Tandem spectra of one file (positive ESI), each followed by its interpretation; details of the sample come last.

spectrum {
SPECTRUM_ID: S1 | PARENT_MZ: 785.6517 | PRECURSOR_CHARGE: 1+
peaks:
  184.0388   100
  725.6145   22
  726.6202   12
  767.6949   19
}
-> Ion C45H90N2O6P+, likely [M+H]+ of C45H89N2O6P; structure open. Retention 22.3 min.
Peak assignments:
184.0388 = C11H6NO2+

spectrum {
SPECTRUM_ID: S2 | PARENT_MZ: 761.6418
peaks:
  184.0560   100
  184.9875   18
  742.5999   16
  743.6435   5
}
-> Tentative composition C43H88N2O6P+. The selected precursor is its M+2 isotope peak. Retention 21.9 min.

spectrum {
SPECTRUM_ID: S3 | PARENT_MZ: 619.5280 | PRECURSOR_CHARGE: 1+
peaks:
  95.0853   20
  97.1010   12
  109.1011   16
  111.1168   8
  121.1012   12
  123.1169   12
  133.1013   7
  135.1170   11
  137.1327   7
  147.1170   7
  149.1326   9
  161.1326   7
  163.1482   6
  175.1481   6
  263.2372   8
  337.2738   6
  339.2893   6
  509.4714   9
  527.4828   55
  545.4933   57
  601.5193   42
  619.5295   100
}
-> Ion C39H71O5+, likely [M+H]+ of C39H70O5; structure open. Retention 22.3 min.
Peak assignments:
619.5295 = C39H71O5+ (precursor)
601.5193 = C39H69O4+ loss of H2O
545.4933 = C36H65O3+ loss of C3H6O2
527.4828 = C36H63O2+ loss of C3H8O3
509.4714 = C36H61O+
339.2893 = C21H39O3+
337.2738 = C21H37O3+
263.2372 = C18H31O+
175.1481 = C13H19+
163.1482 = C12H19+
161.1326 = C12H17+
149.1326 = C11H17+
147.1170 = C11H15+
137.1327 = C10H17+
135.1170 = C10H15+
133.1013 = C10H13+
123.1169 = C9H15+
121.1012 = C9H13+
111.1168 = C8H15+
109.1011 = C8H13+
97.1010 = C7H13+
95.0853 = C7H11+

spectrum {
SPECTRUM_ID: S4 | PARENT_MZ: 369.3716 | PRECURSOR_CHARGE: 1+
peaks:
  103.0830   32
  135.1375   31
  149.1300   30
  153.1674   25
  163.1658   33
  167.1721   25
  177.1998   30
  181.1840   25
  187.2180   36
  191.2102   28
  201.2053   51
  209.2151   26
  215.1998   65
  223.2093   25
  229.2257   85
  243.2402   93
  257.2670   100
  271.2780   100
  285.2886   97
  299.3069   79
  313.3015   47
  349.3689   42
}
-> Tentative composition C24H49O2+. Much of the strong signal is not assigned to this ion. Retention 21.5 min.

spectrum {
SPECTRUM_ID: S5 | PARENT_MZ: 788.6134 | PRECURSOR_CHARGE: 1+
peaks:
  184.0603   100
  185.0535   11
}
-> Ion C44H87NO8P+, likely [M+H]+ of C44H86NO8P; structure open. Class: Glycerophospholipids. Retention 22.1 min.
Peak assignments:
184.0603 = C8H10NO4+

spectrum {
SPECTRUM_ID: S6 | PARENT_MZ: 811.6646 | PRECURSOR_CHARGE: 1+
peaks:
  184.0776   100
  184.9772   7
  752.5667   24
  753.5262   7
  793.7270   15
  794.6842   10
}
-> Tentative composition C47H92N2O6P+. Retention 21.9 min.

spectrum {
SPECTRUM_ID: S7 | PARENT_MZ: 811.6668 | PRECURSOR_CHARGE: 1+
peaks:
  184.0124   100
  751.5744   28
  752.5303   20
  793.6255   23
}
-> Likely the lipid SM 42:3;O2 (C47H91N2O6P, [M+H]+). This scan alone may not settle the call. Retention 22.4 min.

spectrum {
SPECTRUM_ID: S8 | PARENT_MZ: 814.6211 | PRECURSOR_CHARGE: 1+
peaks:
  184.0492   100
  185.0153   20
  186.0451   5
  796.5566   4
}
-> Tentative composition C46H87NO8P+. The selected precursor is its M+2 isotope peak. Retention 21.7 min.

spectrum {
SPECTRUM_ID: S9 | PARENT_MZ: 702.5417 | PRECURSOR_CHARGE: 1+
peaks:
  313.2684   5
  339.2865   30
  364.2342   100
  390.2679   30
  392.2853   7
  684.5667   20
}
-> Tentative composition C39H77NO7P+. Retention 21.6 min.

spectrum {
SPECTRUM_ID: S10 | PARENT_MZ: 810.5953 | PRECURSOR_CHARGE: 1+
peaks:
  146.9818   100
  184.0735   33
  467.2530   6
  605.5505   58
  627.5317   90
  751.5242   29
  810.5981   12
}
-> The ion is C44H86NNaO8P+. This scan alone may not settle the call. Retention 21.9 min.
Peak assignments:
810.5981 = C44H86NNaO8P+ (precursor)
751.5242 = C41H77NaO8P+ loss of C3H9N
605.5505 = C39H73O4+
467.2530 = C23H41NaO6P+
146.9818 = C2H5NaO4P+

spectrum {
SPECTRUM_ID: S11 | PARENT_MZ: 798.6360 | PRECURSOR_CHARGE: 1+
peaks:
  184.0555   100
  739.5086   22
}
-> Tentative composition C46H89NO7P+. This scan alone may not settle the call. Much of the strong signal is not assigned to this ion. Retention 22.2 min.

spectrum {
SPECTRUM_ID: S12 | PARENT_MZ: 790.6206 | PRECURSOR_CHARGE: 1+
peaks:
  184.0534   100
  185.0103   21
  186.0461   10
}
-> Tentative composition C44H87NO8P+. The selected precursor is its M+2 isotope peak. Retention 22.0 min.

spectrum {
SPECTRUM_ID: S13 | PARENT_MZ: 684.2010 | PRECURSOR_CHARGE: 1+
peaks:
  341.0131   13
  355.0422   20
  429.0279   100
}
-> Likely siloxane background ion. This scan alone may not settle the call. Retention 21.6 min.

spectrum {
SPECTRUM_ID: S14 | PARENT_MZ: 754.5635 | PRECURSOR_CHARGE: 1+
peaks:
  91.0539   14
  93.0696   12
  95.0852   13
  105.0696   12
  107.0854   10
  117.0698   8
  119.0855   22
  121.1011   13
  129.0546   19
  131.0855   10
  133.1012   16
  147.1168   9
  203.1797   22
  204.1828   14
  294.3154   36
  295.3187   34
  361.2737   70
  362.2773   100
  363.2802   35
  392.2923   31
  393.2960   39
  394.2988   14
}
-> By mass alone: 147.1168 C11H15+, 133.1012 C10H13+, 131.0855 C10H11+, 129.0546 C6H9O3+, 121.1011 C9H13+, 119.0855 C9H11+, 117.0698 C9H9+, 107.0854 C8H11+, 105.0696 C8H9+, 95.0852 C7H11+, 93.0696 C7H9+, 91.0539 C7H7+. No confident formula. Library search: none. Retention 21.7 min.

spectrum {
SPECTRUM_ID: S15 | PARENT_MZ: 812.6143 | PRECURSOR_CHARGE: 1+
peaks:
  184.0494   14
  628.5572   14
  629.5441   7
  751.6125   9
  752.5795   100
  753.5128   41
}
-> The ion is C46H87NO8P+. This scan alone may not settle the call. Much of the strong signal is not assigned to this ion. Retention 21.8 min.

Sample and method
Organism or sample type: Homo sapiens
Preparation in this study: Modified Folch chloroform/methanol extraction of 25 µL plasma; reversed-phase CSH C18 LC with positive ESI on an LTQ Orbitrap Velos; Agilent 6560 IM-QTOF also used.
Material: plasma
Method: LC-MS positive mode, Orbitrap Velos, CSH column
Extract: modified Folch chloroform/methanol
Study: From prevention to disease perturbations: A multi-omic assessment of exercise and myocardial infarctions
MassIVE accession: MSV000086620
